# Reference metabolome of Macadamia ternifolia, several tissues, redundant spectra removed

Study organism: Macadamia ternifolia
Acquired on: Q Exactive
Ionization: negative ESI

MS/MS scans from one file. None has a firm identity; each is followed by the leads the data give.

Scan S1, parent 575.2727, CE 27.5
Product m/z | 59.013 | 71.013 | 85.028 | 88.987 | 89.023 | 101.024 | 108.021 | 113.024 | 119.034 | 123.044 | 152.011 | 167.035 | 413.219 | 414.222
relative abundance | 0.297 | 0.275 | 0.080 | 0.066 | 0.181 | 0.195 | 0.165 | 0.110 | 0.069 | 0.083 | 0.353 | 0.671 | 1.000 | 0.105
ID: Formula candidates: C28H39N4O9- (88% of fragment height). Losses from the precursor: C6H10O5 to 413.219. By mass alone: 108.021 C4H2N3O-.

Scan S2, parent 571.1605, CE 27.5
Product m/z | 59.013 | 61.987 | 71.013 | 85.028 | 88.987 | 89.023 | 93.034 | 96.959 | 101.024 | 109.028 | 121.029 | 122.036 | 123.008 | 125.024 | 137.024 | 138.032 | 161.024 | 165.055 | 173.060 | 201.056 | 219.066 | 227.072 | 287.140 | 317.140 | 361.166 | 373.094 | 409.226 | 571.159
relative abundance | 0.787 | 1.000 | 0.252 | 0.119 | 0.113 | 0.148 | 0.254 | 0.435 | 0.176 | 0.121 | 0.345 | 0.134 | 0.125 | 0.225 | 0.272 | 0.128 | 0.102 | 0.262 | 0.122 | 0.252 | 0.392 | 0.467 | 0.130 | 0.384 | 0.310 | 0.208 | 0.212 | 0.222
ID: By mass alone: 138.032 C5H4N3O2-, 122.036 C5H4N3O-.

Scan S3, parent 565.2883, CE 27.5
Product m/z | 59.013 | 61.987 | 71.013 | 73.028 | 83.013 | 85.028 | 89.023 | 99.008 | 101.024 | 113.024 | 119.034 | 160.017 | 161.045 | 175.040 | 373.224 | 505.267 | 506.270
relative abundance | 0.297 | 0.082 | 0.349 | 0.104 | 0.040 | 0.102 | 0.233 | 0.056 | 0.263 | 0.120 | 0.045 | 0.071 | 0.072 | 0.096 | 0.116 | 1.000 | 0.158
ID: Formula candidates: C27H41N4O9- (81% of fragment height). Losses from the precursor: C2H4O2 to 505.267.

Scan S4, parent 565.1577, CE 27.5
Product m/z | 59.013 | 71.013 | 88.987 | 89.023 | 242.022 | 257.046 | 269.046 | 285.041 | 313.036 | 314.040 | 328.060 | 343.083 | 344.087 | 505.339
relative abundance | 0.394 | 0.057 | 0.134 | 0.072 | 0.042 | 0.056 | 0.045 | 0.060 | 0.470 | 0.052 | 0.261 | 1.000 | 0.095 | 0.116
ion | - | - | - | - | - | C14H9O5- | C15H9O5- | C15H9O6- | C16H9O7- | - | C17H12O7-• | C18H15O7- | - | -
ID: Tentative composition C26H29O14-.

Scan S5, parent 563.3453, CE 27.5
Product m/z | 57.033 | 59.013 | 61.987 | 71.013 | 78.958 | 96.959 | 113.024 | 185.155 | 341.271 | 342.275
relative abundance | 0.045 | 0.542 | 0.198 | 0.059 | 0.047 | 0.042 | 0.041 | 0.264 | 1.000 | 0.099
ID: Formula candidates: C29H47N4O7- (80% of fragment height).

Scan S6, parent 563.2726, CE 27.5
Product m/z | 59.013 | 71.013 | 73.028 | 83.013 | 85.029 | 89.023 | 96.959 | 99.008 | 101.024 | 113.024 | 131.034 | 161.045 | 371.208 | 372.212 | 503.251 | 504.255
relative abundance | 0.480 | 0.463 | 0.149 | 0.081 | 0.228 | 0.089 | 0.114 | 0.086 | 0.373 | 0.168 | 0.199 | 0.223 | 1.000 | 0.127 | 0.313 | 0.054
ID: Formula candidates: C27H39N4O9- (93% of fragment height). Losses from the precursor: C2H4O2 to 503.251.

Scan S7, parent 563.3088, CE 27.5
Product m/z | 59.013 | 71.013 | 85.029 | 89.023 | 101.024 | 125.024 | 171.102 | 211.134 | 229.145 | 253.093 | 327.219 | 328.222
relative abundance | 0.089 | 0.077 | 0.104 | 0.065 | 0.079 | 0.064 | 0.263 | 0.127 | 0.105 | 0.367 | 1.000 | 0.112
ion | - | - | - | - | - | C6H5O3- | C9H15O3- | C12H19O3- | C12H21O4- | C9H17O8- | C18H31O5- | -
ID: Tentatively the lipid MGMG 18:2;O3 (C27H48O12, [M-H]-).

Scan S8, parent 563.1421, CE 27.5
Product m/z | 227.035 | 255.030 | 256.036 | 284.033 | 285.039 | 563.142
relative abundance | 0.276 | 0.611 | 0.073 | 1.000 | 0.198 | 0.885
ion | C13H7O4- | - | - | C15H8O6-• | - | C26H27O14- precursor
ID: [M-H]- of C26H28O14; a weak lead is CC1OC(OC2C(Oc3c(-c4ccc(O)cc4)oc4cc(O)cc(O)c4c3=O)OCC(O)C2O)C(O)C(O)C1O or something close to it. Class: Flavonoids.
Ranked candidates for C26H28O14 [M-H]-: Artabotryside B, CC1OC(OC2C(Oc3c(-c4ccc(O)cc4)oc4cc(O)cc(O)c4c3=O)OC(CO)C2O)C(O)C(O)C1O (30%) | CC1OC(OC2C(Oc3c(-c4ccc(O)cc4)oc4cc(O)cc(O)c4c3=O)OCC(O)C2O)C(O)C(O)C1O (8%) | none of these (62%)
